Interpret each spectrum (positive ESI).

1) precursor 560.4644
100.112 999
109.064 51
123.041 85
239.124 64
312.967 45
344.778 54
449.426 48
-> Tentative composition C35H62NO4+. (p = 0.72). Eluted at 85.8 min.
Peaks:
  m/z 100.112 C6H14N+
  m/z 109.064 C7H9O+

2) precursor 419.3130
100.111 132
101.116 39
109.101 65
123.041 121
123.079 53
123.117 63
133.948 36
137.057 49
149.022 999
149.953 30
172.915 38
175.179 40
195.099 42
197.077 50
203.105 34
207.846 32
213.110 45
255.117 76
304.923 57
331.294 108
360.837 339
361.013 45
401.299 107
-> [M+H]+ of C26H42O4; a weak lead is Diisononyl phthalate, CC(C)CCCCCCOC(=O)c1ccccc1C(=O)OCCCCCCC(C)C or something close to it. (p = 0.50). Eluted at 86.0 min.
Peaks:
  m/z 109.101 C8H13+
  m/z 123.079 C8H11O+
  m/z 123.117 C9H15+
  m/z 149.022 C8H5O3+
Possible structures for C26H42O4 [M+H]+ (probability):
  Diisononyl phthalate, CC(C)CCCCCCOC(=O)c1ccccc1C(=O)OCCCCCCC(C)C 50%
  other 50%

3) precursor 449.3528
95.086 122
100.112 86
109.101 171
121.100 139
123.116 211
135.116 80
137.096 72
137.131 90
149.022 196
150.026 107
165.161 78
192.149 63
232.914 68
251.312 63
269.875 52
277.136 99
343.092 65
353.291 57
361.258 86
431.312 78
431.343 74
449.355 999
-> Losses from the precursor: H2O to 431.343. Fragments with one fitting formula: 137.131 C10H17+, 137.096 C9H13O+, 135.116 C10H15+, 123.116 C9H15+, 121.100 C9H13+, 109.101 C8H13+, 100.112 C6H14N+, 95.086 C7H11+. Eluted at 86.0 min.

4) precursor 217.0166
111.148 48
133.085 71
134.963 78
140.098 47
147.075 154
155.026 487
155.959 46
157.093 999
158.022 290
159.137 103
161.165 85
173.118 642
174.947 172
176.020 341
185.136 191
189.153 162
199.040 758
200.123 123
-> No annotation. Eluted at 86.1 min.

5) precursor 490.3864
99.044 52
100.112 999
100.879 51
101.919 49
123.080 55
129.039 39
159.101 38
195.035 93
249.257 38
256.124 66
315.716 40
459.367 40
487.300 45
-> Tentative composition C30H52NO4+. A better scan would help confirm this. (p = 0.75). Eluted at 86.2 min.
Peaks:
  m/z 99.044 C5H7O2+
  m/z 123.080 C8H11O+

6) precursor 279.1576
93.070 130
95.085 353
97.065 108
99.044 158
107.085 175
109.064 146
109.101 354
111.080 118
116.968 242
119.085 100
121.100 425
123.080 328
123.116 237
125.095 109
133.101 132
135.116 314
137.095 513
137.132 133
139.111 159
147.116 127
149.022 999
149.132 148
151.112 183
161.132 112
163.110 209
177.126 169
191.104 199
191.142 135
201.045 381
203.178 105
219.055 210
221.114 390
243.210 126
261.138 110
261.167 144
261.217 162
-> Ion C16H23O4+, likely [M+H]+ of C16H22O4; structure open. (p = 0.83). Eluted at 86.3 min.
Peaks:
  m/z 93.070 C7H9+
  m/z 95.085 C7H11+
  m/z 97.065 C6H9O+
  m/z 99.044 C5H7O2+
  m/z 107.085 C8H11+
  m/z 109.064 C7H9O+
  m/z 109.101 C8H13+
  m/z 111.080 C7H11O+
  m/z 119.085 C9H11+
  m/z 121.100 C9H13+
  m/z 123.080 C8H11O+
  m/z 123.116 C9H15+
  m/z 125.095 C8H13O+
  m/z 133.101 C10H13+
  m/z 135.116 C10H15+
  m/z 137.095 C9H13O+
  m/z 137.132 C10H17+
  m/z 139.111 C9H15O+
  m/z 147.116 C11H15+
  m/z 149.022 C8H5O3+
  m/z 149.132 C11H17+
  m/z 151.112 C10H15O+
  m/z 161.132 C12H17+
  m/z 163.110 C11H15O+
  m/z 177.126 C12H17O+
  m/z 191.142 C13H19O+ (C3H4O3 lost)
Possible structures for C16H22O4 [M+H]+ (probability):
  Dibutyl phthalate, CCCCOC(=O)c1ccccc1C(=O)OCCCC 16%
  Diisobutyl phthalate, CC(C)COC(=O)c1ccccc1C(=O)OCC(C)C 4%
  other 80%

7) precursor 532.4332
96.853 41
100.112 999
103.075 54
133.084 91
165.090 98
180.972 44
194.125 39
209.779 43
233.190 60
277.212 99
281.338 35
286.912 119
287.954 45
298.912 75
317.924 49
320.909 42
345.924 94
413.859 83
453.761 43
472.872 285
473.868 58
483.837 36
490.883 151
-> Fragments with one fitting formula: 103.075 C5H11O2+, 100.112 C6H14N+. Candidate ion formulas, none certain: C33H58NO4+, score 0.26. Eluted at 86.4 min.

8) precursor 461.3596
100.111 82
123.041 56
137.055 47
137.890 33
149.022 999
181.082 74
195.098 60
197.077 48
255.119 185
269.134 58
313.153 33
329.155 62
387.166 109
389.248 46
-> Ion C29H49O4+, likely [M+H]+ of C29H48O4; structure open. A better scan would help confirm this. (p = 0.86). Eluted at 86.5 min.
Peaks:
  m/z 149.022 C8H5O3+
Possible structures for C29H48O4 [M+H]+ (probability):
  1-O-decyl 2-O-undecyl benzene-1,2-dicarboxylate, CCCCCCCCCCCOC(=O)c1ccccc1C(=O)OCCCCCCCCCC 13%
  2-henicosoxycarbonylbenzoic acid, CCCCCCCCCCCCCCCCCCCCCOC(=O)c1ccccc1C(=O)O 8%
  other 79%

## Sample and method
Sample origin: Mus musculus
MS platform: LTQ Orbitrap Velos Pro
Material: lung
Method: lipidomics LC-MS/MS positive mode, LTQ Orbitrap Velos Pro
Time: 7 days
Project: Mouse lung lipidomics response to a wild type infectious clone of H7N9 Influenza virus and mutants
